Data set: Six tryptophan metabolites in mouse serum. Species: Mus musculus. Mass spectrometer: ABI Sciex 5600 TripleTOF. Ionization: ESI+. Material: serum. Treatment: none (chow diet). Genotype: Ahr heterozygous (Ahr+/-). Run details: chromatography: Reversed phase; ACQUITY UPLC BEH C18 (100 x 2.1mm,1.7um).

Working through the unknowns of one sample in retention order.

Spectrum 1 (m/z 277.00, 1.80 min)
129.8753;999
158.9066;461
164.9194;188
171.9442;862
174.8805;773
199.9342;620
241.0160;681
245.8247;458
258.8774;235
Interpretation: Likely inorganic or metal-containing ion. A better scan would help confirm this. Estimated probability 0.78.

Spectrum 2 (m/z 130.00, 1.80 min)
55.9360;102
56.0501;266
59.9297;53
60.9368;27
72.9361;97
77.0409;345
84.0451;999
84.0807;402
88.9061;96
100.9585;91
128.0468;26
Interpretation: Likely inorganic or metal-containing ion. A better scan would help confirm this. Estimated probability 0.78.

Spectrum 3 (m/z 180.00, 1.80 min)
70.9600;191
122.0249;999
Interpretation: Likely inorganic or metal-containing ion. A better scan would help confirm this. Estimated probability 0.78.

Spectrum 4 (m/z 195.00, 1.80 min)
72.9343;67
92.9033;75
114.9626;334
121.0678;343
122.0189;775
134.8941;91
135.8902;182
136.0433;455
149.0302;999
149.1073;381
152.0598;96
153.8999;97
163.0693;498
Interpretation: Likely inorganic or metal-containing ion. A better scan would help confirm this. Estimated probability 0.78.

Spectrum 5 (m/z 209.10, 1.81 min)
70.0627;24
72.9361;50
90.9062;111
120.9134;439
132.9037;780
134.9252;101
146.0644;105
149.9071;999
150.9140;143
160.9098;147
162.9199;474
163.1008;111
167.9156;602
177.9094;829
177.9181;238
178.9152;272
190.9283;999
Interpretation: Likely inorganic or metal-containing ion. Estimated probability 0.80.

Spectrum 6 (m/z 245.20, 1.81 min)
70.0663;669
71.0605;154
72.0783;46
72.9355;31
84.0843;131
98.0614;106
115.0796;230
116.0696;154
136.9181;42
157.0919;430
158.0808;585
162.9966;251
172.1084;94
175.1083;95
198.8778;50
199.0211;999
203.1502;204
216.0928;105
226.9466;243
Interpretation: Likely inorganic or metal-containing ion. A better scan would help confirm this. Estimated probability 0.78.

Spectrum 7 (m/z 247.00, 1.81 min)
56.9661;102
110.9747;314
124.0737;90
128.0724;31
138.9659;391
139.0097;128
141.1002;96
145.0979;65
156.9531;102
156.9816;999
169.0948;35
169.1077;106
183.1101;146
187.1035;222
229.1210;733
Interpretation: Likely inorganic or metal-containing ion. A better scan would help confirm this. Estimated probability 0.78.

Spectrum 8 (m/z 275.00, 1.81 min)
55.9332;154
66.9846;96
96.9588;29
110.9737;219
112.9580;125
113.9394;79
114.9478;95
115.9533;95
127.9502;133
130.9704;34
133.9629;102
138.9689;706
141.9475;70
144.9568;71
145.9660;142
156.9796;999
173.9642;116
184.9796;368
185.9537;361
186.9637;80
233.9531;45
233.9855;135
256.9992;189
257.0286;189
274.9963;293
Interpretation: Likely inorganic or metal-containing ion. A better scan would help confirm this. Estimated probability 0.78.

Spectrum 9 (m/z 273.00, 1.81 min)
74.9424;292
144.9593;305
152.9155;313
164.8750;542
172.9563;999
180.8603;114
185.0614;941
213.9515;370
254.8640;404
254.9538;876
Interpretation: Likely inorganic or metal-containing ion. A better scan would help confirm this. Estimated probability 0.78. The spectrum may be mixed.

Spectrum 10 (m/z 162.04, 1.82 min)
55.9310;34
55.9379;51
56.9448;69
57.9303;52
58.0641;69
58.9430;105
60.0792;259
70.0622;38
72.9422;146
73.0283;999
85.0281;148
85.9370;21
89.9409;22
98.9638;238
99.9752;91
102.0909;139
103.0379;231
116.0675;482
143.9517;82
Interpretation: By mass alone: 85.0281 C4H5O2+, 73.0283 C3H5O2+.

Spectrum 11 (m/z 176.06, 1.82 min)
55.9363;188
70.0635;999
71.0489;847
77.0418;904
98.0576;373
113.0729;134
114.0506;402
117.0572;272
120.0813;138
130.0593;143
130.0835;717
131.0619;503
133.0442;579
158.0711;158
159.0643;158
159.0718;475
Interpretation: Likely inorganic or metal-containing ion. A better scan would help confirm this. Estimated probability 0.78.

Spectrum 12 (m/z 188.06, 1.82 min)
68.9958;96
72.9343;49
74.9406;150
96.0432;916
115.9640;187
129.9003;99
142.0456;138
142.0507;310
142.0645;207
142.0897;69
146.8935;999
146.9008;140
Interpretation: Likely inorganic or metal-containing ion. A better scan would help confirm this. Estimated probability 0.78.

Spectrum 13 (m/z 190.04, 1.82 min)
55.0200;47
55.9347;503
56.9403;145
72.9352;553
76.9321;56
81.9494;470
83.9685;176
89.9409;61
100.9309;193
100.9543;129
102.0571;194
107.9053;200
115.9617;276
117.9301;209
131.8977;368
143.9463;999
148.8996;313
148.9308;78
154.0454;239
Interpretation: Likely inorganic or metal-containing ion. A better scan would help confirm this. Estimated probability 0.78.

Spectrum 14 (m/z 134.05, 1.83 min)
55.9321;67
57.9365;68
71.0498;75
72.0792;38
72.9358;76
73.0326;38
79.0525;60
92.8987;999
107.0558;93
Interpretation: Likely inorganic or metal-containing ion. Estimated probability 0.80.

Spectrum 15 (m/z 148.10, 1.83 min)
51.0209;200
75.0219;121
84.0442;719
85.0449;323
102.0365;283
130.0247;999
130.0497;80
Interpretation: Likely inorganic or metal-containing ion. A better scan would help confirm this. Estimated probability 0.78.
